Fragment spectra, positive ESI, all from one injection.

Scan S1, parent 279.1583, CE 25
80.9482	33
81.0703	6	C6H9+
90.9769	7
95.0856	7	C7H11+
109.1012	5	C8H13+
121.1012	6	C9H13+
149.0230	100	C8H5O3+
167.0336	8	C8H7O4+
243.2097	5
261.2201	8
-> Ion C16H23O4+, likely [M+H]+ of C16H22O4; structure open. Class: Benzene and substituted derivatives. Confidence 0.93. The spectrum may be mixed. Elutes at 138 s.
Candidates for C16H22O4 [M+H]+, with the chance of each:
  Dibutyl phthalate, CCCCOC(=O)c1ccccc1C(=O)OCCCC: 30%
  Diisobutyl phthalate, CC(C)COC(=O)c1ccccc1C(=O)OCC(C)C: 7%
  none of these: 63%

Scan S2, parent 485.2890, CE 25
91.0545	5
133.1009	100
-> By mass alone: 133.1009 C10H13+. No confident formula. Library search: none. Elutes at 137 s.

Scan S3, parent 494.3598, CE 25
86.0968	7	C5H12N+
88.1124	9	C5H14N+
90.9769	3
104.1071	29	C5H14NO+
181.0254	4	C5H10O5P+
184.0729	37	C5H15NO4P+
185.0764	7
220.9341	4
232.9276	5
240.0991	7	C8H19NO5P+
250.9390	3
288.9206	3
353.3042	2	C22H41O3+
448.1679	2
466.1793	5
494.3598	100	C25H53NO6P+ (precursor)
-> Tentatively the lipid LPC O-17:1 (C25H52NO6P, [M+H]+). Confidence 0.54. The spectrum may be mixed. Elutes at 140 s.

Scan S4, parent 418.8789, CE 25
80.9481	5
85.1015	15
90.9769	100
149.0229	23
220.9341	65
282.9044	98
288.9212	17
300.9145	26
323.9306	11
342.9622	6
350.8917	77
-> Likely inorganic or metal-containing ion. Confidence 0.80. Elutes at 139 s.

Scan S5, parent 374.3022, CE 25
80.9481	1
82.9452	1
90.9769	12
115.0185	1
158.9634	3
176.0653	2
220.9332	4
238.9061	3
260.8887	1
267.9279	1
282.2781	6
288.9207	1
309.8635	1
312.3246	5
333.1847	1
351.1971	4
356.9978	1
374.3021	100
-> The ion is C22H41NNaO2+. Another ion of the same compound would help confirm this. Elutes at 139 s.

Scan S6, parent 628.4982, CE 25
87.0442	5	C4H7O2+
89.0600	87	C4H9O2+
90.9769	4
133.0857	100	C6H13O3+
177.1116	34	C8H17O4+
220.9348	5
221.1378	7	C10H21O5+
288.9211	12
371.2281	5	C16H35O9+
411.3498	11
415.2524	43
424.8402	4
439.3780	7
447.2230	8
492.8206	5
508.2779	11
524.2388	7
525.1922	5
560.1965	30
582.2001	8
-> [M+NH4]+ of C32H66O10; a weak lead is CCCCCCCCCCCCCCOCCOCCOCCOCCOCCOCCOCCOCCOCCO or something close to it. Confidence 0.61. Elutes at 141 s.
Candidates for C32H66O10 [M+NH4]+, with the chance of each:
  CCCCCCCCCCCCCCOCCOCCOCCOCCOCCOCCOCCOCCOCCO: 61%
  none of these: 39%

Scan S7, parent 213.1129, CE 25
82.9451	2
85.0652	2
88.0760	11
135.1162	2
149.1317	2
153.0904	2
177.0902	6
177.1272	3
195.1008	3
195.1373	5
196.0863	12	C12H10N3+
197.0943	40	C12H11N3+•
213.1124	100	C12H13N4+ (precursor)
-> Ion C12H13N4+, likely [M+H]+ of C12H12N4; structure open. Confidence 0.86. Elutes at 138 s.
Candidates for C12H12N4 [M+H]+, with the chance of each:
  carbazole-3,6,9-triamine, Nc1ccc2c(c1)c1cc(N)ccc1n2N: 13%
  carbazole-2,7,9-triamine, Nc1ccc2c3ccc(N)cc3n(N)c2c1: 10%
  5,10-dihydrophenazine-2,8-diamine, Nc1ccc2c(c1)Nc1cc(N)ccc1N2: 5%
  biphenylene-2,3,6,7-tetramine, Nc1cc2c(cc1N)-c1cc(N)c(N)cc1-2: 5%
  none of these: 67%

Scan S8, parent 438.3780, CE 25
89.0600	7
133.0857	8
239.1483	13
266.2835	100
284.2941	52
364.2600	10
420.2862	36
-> Ion formula probably C23H52NO6+. This spectrum alone may not be enough to confirm it. The spectrum may be mixed. Elutes at 140 s.

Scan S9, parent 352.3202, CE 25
80.9481	5
81.0702	28	C6H9+
83.0855	7	C6H11+
90.9769	24
93.0695	4	C7H9+
95.0857	31	C7H11+
97.1010	6	C7H13+
109.1014	24	C8H13+
121.1005	7	C9H13+
123.1166	19	C9H15+
127.1114	6	C8H15O+
135.1164	6	C10H15+
137.1317	8	C10H17+
147.1165	4	C11H15+
165.1628	4
204.9559	4
209.1899	4	C14H25O+
289.2885	4	C21H37+
299.2711	4
311.1235	7
317.2829	26
335.2935	92	C22H39O2+
352.3224	100	C22H42NO2+ (precursor)
-> Ion C22H42NO2+, likely [M+NH4]+ of C22H38O2; structure open. Confidence 0.87. Elutes at 138 s.

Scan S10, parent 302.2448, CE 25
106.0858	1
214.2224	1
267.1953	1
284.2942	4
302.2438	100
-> The ion is C18H33NNaO+. Another ion of the same compound would help confirm this. Elutes at 140 s.

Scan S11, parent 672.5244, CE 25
86.0968	12
87.0444	5	C4H7O2+
89.0600	90	C4H9O2+
133.0857	100	C6H13O3+
146.9817	8
177.1118	39	C8H17O4+
221.1382	7	C10H21O5+
459.2792	33	C20H43O11+
489.3543	74
604.1843	6
613.3466	44
672.5289	6	C34H74NO11+ (precursor)
-> Ion C34H74NO11+, likely [M+NH4]+ of C34H70O11; structure open. Confidence 0.85. Elutes at 139 s.
Candidates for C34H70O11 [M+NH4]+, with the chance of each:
  CCCCCCCCCCCCCCOCCOCCOCCOCCOCCOCCOCCOCCOCCOCCO: 44%
  none of these: 56%

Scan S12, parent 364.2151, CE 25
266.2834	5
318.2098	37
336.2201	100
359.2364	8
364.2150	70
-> Mass differences fit CO to 336.2201, CH2O2 to 318.2098. Ranked ion formulas (unconfirmed): C17H34NO5S+ 0.42. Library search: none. Elutes at 139 s.

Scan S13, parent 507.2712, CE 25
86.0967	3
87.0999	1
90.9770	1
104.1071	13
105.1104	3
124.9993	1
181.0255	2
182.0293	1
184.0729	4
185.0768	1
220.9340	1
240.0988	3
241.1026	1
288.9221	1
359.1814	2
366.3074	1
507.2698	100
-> By mass alone: 104.1071 C5H14NO+, 86.0967 C5H12N+. Possible markers: 104.1071 (choline). No confident formula. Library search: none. Elutes at 137 s.

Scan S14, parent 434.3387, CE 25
80.9482	2
86.0968	12	C5H12N+
90.9770	8
104.1063	1	C5H14NO+
124.9999	13	C2H6O4P+
126.0367	2
129.1270	1	C8H17O+
184.0730	17	C5H15NO4P+
214.9217	2
220.9341	9
236.9267	2
279.7627	1
288.9230	3
317.8318	1
320.8279	1
328.1443	1
366.8638	1
434.3387	100	C23H49NO4P+ (precursor)
-> Ion C23H49NO4P+, likely [M+H]+ of C23H48NO4P; structure open. Confidence 0.93. Elutes at 139 s.
Candidates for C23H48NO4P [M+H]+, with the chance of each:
  oleylphosphocholine, CCCCCCCCC=CCCCCCCCCOP(=O)([O-])OCC[N+](C)(C)C: 30%
  none of these: 70%

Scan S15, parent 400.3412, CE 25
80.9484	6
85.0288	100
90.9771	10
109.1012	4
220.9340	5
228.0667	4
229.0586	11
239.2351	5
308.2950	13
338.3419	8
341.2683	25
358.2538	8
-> Mass differences fit C3H9N to 341.2683. Ranked ion formulas (unconfirmed): C23H46NO4+ 0.87. Assuming C23H46NO4+: main product ions: 341.2683 C20H37O4+, 338.3419 C22H44NO+, 308.2950 C20H38NO+, 109.1012 C8H13+, 85.0288 C4H5O2+. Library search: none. Elutes at 138 s.

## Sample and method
Source: Homo sapiens
Acquired on: ABI Sciex 6600 TripleTOF
Material: Cultured cells
Strain: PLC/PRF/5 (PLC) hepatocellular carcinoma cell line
Genotype: wild type
Sample: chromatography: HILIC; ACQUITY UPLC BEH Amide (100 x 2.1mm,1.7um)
Project: A Mammalian Conserved Circular RNA CircLARP2 Regulates Hepatocellular Carcinoma Metastasis and Lipid Metabolism (Part 1)
